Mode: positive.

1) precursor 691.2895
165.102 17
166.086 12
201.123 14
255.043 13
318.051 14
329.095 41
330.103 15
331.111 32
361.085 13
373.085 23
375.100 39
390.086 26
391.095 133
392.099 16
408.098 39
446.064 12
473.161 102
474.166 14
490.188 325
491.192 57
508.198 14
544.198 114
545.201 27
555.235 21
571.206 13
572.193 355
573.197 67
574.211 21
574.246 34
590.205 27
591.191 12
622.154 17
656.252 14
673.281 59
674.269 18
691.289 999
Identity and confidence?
Neutral losses: H2O to 673.281. Candidate ion formulas, none certain: C34H47N2O11S+ (score 0.09, explains 97%). Retention time: 3.5 min.

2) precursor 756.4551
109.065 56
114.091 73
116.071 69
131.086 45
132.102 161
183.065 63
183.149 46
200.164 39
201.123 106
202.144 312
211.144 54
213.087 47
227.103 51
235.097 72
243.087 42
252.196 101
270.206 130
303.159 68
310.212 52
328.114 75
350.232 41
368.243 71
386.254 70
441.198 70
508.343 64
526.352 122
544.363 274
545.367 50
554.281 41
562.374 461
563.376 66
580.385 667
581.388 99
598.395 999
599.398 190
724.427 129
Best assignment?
Neutral losses: CH4O to 724.427. Fragments with one fitting formula: 132.102 C6H14NO2+, 116.071 C5H10NO2+, 114.091 C6H12NO+, 109.065 C7H9O+. Candidate ion formulas, none certain: C39H66NO13+ (score 0.10, explains 96%). Retention time: 3.4 min.

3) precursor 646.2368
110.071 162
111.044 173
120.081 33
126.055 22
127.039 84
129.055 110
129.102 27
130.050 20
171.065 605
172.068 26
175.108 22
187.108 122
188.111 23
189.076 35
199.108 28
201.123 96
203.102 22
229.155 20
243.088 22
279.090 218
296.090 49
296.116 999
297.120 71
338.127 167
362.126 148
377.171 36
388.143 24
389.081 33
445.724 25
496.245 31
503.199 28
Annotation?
Fragments with one fitting formula: 129.055 C6H9O3+, 127.039 C6H7O3+, 111.044 C6H7O2+, 110.071 C5H8N3+. Retention time: 3.3 min.

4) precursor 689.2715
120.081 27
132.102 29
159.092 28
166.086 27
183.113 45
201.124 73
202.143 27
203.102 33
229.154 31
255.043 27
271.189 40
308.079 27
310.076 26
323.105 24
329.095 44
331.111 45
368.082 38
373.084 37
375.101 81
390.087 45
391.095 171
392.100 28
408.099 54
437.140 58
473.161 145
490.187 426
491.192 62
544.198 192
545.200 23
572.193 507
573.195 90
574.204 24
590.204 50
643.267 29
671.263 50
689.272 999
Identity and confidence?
Ion formula probably C38H37N6O7+. Confidence 0.57. Retention time: 3.6 min.
Peak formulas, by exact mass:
  m/z 120.081 C8H10N+
  m/z 132.102 C6H14NO2+
  m/z 159.092 C10H11N2+
  m/z 166.086 C9H12NO2+
  m/z 183.113 C9H15N2O2+
  m/z 201.124 C9H17N2O3+
  m/z 202.143 C10H20NO3+
  m/z 203.102 C8H15N2O4+
  m/z 229.154 C11H21N2O3+
  m/z 323.105 C19H11N6+
  m/z 408.099 C24H14N3O4+
  m/z 544.198 C32H26N5O4+ (loss of C6H11NO3)
  m/z 572.193 C33H26N5O5+ (loss of C5H11NO2)
  m/z 590.204 C33H28N5O6+ (loss of C5H9NO)
  m/z 643.267 C37H35N6O5+ (loss of CH2O2)
  m/z 671.263 C38H35N6O6+ (loss of H2O)
  m/z 689.272 C38H37N6O7+ precursor

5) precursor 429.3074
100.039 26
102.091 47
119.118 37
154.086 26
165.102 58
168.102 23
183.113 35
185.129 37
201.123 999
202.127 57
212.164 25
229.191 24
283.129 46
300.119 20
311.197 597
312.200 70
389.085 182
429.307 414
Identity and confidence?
Ion C21H41N4O5+, likely [M+H]+ of C21H40N4O5; structure open. This scan alone may not settle the call. Confidence 0.91. Retention time: 3.3 min.
Peak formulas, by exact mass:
  m/z 102.091 C5H12NO+
  m/z 165.102 C9H13N2O+
  m/z 201.123 C9H17N2O3+
  m/z 311.197 C16H27N2O4+ (loss of C5H14N2O)
  m/z 429.307 C21H41N4O5+ precursor

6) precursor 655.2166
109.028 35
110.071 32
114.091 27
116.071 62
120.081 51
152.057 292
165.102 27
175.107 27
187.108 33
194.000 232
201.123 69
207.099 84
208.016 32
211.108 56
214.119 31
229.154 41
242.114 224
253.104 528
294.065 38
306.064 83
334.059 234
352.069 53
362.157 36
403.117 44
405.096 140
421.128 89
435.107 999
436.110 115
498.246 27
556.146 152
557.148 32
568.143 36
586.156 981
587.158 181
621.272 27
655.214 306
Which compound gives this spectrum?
Fragments with one fitting formula: 120.081 C8H10N+, 116.071 C5H10NO2+. Retention time: 3.6 min.

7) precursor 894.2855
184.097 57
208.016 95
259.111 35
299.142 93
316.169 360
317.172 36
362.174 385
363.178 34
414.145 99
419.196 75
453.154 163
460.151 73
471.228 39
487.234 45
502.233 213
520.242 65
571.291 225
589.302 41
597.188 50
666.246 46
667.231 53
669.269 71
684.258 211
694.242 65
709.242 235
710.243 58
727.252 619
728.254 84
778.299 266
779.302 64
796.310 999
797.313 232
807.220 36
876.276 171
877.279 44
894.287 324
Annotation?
Neutral losses: H2O to 876.276, H3PO4 to 796.310. Retention time: 3.4 min.

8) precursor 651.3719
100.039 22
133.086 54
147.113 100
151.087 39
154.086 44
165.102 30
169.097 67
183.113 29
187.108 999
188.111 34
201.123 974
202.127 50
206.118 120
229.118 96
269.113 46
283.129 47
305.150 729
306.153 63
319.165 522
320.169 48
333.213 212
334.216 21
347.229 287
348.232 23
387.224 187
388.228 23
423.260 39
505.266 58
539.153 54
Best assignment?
Fragments with one fitting formula: 169.097 C8H13N2O2+, 147.113 C6H15N2O2+, 133.086 C6H13O3+. Retention time: 3.6 min.

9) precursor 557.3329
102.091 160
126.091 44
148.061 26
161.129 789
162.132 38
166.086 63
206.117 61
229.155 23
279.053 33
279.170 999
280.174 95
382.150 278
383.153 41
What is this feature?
Possibly a dimer of the ion at 279.170. Fragments with one fitting formula: 161.129 C7H17N2O2+, 102.091 C5H12NO+. Retention time: 3.3 min.

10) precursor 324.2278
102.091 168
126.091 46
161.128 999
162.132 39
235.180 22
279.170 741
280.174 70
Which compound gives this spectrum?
Neutral losses: C2H7N to 279.170. Candidate ion formulas, none certain: C17H30N3O3+ (score 0.89, explains 87%). Top candidate: [M+H]+ of C17H29N3O3. Assuming C17H30N3O3+: fragments: 279.170 C15H23N2O3+, 161.128 C7H17N2O2+, 126.091 C7H12NO+, 102.091 C5H12NO+. Retention time: 3.3 min.

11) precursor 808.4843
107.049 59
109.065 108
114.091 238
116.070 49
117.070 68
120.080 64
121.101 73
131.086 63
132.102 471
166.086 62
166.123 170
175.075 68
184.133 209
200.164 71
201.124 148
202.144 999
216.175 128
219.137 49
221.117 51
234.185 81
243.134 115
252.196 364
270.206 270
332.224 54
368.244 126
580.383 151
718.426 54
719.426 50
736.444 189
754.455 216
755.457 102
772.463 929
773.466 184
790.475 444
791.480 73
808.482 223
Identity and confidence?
Ion formula probably C43H70NO13+. Confidence 0.57. Retention time: 3.4 min.
Peak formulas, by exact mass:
  m/z 107.049 C7H7O+
  m/z 109.065 C7H9O+
  m/z 114.091 C6H12NO+
  m/z 116.070 C5H10NO2+
  m/z 117.070 C9H9+
  m/z 120.080 C8H10N+
  m/z 121.101 C9H13+
  m/z 131.086 C10H11+
  m/z 132.102 C6H14NO2+
  m/z 166.086 C9H12NO2+
  m/z 166.123 C10H16NO+
  m/z 175.075 C11H11O2+
  m/z 184.133 C10H18NO2+
  m/z 200.164 C11H22NO2+
  m/z 202.144 C10H20NO3+
  m/z 216.175 C15H22N+
  m/z 219.137 C14H19O2+
  m/z 221.117 C13H17O3+
  m/z 234.185 C15H24NO+
  m/z 252.196 C15H26NO2+
  m/z 270.206 C15H28NO3+
  m/z 332.224 C20H30NO3+
  m/z 368.244 C20H34NO5+
  m/z 580.383 C32H54NO8+
  m/z 736.444 C43H62NO9+ (loss of H8O4)
  m/z 754.455 C43H64NO10+ (loss of 3 H2O)
  m/z 772.463 C43H66NO11+ (loss of 2 H2O)
  m/z 790.475 C43H68NO12+ (loss of H2O)
  m/z 808.482 C43H70NO13+ precursor
Chance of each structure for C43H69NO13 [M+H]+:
  38% CCC1C=C(C)C(O)C(C)CC(OC)C2OC(O)(C(=O)C(=O)N3CCCCC3C(=O)OC(C(C)=CC3CCC(O)C(OC)C3)C(C)C(O)CC1=O)C(C)CC2OC
  62% none of these

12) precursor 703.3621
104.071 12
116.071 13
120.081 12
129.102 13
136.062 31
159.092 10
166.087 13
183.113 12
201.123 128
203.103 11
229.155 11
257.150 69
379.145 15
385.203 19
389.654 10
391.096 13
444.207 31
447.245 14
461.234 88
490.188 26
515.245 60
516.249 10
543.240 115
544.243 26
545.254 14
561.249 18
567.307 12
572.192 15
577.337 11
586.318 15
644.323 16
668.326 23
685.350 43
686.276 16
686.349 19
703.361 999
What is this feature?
Ion formula probably C32H52N6NaO10+. This ion alone may not settle the call. Confidence 0.75. Retention time: 3.3 min.
Peak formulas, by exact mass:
  m/z 104.071 C4H10NO2+
  m/z 116.071 C5H10NO2+
  m/z 120.081 C8H10N+
  m/z 129.102 C6H13N2O+
  m/z 136.062 C5H6N5+
  m/z 159.092 C10H11N2+
  m/z 166.087 C9H12NO2+
  m/z 183.113 C9H15N2O2+
  m/z 201.123 C9H17N2O3+
  m/z 229.155 C11H21N2O3+
  m/z 391.096 C13H16N6NaO7+
  m/z 490.188 C20H29N5NaO8+
  m/z 685.350 C32H50N6NaO9+ (loss of H2O)
  m/z 703.361 C32H52N6NaO10+ precursor

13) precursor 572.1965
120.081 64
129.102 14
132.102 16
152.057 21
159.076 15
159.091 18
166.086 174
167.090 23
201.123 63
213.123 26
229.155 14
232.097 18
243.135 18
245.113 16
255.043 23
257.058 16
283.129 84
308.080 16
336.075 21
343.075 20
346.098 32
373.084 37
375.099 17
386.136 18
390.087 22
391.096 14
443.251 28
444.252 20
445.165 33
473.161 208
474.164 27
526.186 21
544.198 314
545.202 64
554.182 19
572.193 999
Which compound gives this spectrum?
Fragments with one fitting formula: 159.091 C10H11N2+, 132.102 C6H14NO2+, 120.081 C8H10N+. Retention time: 3.5 min.

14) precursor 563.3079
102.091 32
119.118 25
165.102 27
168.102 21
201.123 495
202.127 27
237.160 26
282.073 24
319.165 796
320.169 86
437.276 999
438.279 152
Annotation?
Candidate ion formulas, none certain: C28H43N4O8+ (score 0.16, explains 97%). Retention time: 3.4 min.

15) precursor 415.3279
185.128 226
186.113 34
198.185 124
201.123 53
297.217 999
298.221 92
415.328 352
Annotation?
Candidate ion formulas, none certain: C21H43N4O4+ (score 0.66, explains 87%). Top candidate: [M+H]+ of C21H42N4O4. Assuming C21H43N4O4+: main product ions: 297.217 C16H29N2O3+, 201.123 C9H17N2O3+, 198.185 C12H24NO+, 185.128 C9H17N2O2+. Retention time: 3.4 min.

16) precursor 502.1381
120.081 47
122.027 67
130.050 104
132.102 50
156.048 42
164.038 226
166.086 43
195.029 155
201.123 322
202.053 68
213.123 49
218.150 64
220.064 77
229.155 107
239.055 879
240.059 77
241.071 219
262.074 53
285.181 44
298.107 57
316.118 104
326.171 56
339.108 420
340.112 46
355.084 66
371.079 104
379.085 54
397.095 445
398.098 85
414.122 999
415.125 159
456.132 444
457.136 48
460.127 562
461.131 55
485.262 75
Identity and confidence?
Neutral losses: C2H2O to 460.127, CH2O2 to 456.132. Fragments with one fitting formula: 130.050 C5H8NO3+. Retention time: 3.2 min.

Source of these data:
Sample origin: Streptomyces sp.
MS platform: Q Exactive
Study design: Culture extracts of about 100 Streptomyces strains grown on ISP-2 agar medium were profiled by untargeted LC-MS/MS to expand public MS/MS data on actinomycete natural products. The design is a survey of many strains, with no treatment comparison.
Extract: methanol
Medium: ISP-2 agar
Material: culture extract
Method: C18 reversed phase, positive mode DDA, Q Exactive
Time: 14 days
Project: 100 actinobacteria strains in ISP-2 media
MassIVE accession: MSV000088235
